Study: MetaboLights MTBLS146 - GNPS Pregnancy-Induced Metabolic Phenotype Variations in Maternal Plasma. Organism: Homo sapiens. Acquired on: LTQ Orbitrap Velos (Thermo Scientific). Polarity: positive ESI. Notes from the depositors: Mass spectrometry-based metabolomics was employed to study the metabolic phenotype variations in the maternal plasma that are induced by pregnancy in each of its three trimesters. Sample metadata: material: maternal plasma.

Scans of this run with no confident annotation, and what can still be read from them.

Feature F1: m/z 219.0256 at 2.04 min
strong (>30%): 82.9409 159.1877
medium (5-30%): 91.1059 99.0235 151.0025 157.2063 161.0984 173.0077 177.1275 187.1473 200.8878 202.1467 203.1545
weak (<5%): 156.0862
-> Likely inorganic or metal-containing ion. A better scan would help confirm this.

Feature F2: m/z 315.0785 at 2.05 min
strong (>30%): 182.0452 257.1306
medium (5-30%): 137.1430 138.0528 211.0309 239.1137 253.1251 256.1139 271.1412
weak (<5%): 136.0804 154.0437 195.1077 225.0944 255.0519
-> Best ion formula, uncertain: C10H16N2NaO8+. Much of the strong signal is not assigned to this ion.

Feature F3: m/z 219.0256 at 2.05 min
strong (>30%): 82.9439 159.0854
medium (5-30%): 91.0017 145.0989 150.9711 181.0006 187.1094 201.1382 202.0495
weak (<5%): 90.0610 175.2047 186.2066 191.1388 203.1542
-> Likely inorganic or metal-containing ion. A better scan would help confirm this.

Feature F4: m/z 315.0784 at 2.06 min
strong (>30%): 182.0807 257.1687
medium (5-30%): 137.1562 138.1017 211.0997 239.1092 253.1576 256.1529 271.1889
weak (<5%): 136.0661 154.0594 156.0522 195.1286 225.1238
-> Best ion formula, uncertain: C10H16N2NaO8+. A better scan would help confirm this. Much of the strong signal is not assigned to this ion.

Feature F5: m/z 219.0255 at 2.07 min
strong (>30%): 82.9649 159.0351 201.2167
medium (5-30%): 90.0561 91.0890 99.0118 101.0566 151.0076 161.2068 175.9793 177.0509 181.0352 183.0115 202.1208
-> Likely inorganic or metal-containing ion. A better scan would help confirm this.

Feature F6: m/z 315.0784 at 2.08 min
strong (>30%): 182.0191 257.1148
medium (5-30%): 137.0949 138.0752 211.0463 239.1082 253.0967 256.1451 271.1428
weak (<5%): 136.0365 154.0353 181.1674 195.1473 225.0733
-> Best ion formula, uncertain: C10H16N2NaO8+. A better scan would help confirm this. Much of the strong signal is not assigned to this ion.

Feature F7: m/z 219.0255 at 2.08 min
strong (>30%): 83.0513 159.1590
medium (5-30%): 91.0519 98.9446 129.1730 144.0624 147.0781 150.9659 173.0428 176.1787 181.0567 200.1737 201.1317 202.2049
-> Likely inorganic or metal-containing ion. A better scan would help confirm this.

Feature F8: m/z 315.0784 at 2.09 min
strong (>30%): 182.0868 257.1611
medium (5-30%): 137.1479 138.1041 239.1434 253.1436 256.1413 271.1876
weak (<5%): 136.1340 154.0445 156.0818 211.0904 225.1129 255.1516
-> Best ion formula, uncertain: C10H16N2NaO8+. A better scan would help confirm this. Much of the strong signal is not assigned to this ion.

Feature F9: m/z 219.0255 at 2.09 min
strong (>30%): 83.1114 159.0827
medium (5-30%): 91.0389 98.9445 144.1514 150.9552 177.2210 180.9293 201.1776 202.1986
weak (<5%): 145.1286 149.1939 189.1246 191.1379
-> Likely inorganic or metal-containing ion. A better scan would help confirm this.

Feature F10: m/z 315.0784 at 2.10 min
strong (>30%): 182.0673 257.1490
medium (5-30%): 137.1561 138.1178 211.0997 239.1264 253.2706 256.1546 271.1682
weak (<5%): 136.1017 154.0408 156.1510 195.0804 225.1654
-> Best ion formula, uncertain: C10H16N2NaO8+. A better scan would help confirm this. Much of the strong signal is not assigned to this ion.

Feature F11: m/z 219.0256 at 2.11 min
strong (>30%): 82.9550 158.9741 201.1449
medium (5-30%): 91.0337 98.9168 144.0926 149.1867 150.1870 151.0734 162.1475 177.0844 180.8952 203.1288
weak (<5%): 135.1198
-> Likely inorganic or metal-containing ion. A better scan would help confirm this.

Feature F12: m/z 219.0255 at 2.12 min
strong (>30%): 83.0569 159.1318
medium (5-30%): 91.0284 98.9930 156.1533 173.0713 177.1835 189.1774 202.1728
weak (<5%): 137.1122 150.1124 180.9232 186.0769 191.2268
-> Likely inorganic or metal-containing ion. A better scan would help confirm this.

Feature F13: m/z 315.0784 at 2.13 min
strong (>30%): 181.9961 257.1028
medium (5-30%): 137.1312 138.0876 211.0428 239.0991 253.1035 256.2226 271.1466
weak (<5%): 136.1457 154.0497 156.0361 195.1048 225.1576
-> Best ion formula, uncertain: C10H16N2NaO8+. A better scan would help confirm this. Much of the strong signal is not assigned to this ion.

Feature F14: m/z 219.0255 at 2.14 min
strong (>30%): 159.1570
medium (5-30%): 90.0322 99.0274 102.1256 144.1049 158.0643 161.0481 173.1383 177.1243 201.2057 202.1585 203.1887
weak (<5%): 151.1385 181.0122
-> Likely inorganic or metal-containing ion. A better scan would help confirm this.

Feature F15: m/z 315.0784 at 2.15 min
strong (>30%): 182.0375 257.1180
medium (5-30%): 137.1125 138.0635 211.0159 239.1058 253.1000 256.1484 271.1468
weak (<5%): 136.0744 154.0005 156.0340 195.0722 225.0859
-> Best ion formula, uncertain: C10H16N2NaO8+. A better scan would help confirm this. Much of the strong signal is not assigned to this ion.

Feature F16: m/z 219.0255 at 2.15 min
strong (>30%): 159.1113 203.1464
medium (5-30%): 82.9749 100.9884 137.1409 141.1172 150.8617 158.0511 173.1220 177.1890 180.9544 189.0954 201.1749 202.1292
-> Likely inorganic or metal-containing ion. A better scan would help confirm this.

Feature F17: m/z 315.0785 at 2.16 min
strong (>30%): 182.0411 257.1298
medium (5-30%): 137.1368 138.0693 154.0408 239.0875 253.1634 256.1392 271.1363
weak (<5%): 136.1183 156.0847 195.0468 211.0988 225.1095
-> Best ion formula, uncertain: C10H16N2NaO8+. A better scan would help confirm this. Much of the strong signal is not assigned to this ion.

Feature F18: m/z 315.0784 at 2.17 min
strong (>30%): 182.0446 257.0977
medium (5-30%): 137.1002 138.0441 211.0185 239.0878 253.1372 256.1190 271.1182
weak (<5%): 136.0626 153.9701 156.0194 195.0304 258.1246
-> Best ion formula, uncertain: C10H16N2NaO8+. A better scan would help confirm this. Much of the strong signal is not assigned to this ion.

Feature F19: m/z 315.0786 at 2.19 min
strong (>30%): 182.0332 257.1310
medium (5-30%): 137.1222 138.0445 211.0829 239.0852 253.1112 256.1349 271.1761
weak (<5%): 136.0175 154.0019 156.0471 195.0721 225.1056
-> Best ion formula, uncertain: C10H16N2NaO8+. A better scan would help confirm this. Much of the strong signal is not assigned to this ion.

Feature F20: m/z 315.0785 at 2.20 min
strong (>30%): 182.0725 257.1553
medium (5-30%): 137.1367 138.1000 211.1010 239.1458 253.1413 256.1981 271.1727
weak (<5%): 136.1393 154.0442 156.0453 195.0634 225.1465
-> Best ion formula, uncertain: C10H16N2NaO8+. A better scan would help confirm this. Much of the strong signal is not assigned to this ion.

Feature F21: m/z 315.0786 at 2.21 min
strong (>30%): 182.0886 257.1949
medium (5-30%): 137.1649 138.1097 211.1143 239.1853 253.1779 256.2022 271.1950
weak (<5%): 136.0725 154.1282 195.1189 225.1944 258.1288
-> Best ion formula, uncertain: C10H16N2NaO8+. A better scan would help confirm this. Much of the strong signal is not assigned to this ion.

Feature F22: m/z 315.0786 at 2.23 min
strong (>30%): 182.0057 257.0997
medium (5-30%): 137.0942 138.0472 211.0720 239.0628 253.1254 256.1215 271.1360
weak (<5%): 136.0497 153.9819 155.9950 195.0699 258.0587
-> Best ion formula, uncertain: C10H16N2NaO8+. A better scan would help confirm this. Much of the strong signal is not assigned to this ion.

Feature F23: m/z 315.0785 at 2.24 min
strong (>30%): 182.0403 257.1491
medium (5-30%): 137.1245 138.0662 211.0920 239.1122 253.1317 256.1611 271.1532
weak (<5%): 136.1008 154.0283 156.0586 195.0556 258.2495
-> Best ion formula, uncertain: C10H16N2NaO8+. A better scan would help confirm this. Much of the strong signal is not assigned to this ion.

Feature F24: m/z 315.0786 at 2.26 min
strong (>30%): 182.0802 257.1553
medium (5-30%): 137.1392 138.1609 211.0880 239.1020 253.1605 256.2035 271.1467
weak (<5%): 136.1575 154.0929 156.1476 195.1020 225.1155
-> Best ion formula, uncertain: C10H16N2NaO8+. A better scan would help confirm this. Much of the strong signal is not assigned to this ion.

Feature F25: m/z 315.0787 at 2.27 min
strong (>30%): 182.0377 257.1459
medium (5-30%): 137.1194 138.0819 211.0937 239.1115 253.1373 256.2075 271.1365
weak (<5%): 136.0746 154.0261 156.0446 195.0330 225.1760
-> Best ion formula, uncertain: C10H16N2NaO8+. A better scan would help confirm this. Much of the strong signal is not assigned to this ion.

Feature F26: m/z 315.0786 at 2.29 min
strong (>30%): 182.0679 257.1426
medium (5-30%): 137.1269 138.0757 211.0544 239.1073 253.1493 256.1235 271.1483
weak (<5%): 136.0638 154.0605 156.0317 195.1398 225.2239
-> Best ion formula, uncertain: C10H16N2NaO8+. A better scan would help confirm this. Much of the strong signal is not assigned to this ion.

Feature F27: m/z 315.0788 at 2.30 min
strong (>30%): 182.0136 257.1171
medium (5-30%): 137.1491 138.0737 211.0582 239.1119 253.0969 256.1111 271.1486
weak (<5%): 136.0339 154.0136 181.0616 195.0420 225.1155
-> Composition C10H16N2NaO8+; not identified further. A better scan would help confirm this. Much of the strong signal is not assigned to this ion.

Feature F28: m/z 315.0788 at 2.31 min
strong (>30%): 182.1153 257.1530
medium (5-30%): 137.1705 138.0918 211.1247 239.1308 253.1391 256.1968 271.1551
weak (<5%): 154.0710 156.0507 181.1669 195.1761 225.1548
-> Best ion formula, uncertain: C10H16N2NaO8+. A better scan would help confirm this. Much of the strong signal is not assigned to this ion.

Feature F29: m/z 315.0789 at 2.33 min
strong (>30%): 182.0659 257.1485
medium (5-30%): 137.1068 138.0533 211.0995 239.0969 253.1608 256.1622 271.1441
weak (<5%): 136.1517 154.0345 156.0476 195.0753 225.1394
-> Composition C10H16N2NaO8+; not identified further. A better scan would help confirm this. Much of the strong signal is not assigned to this ion.
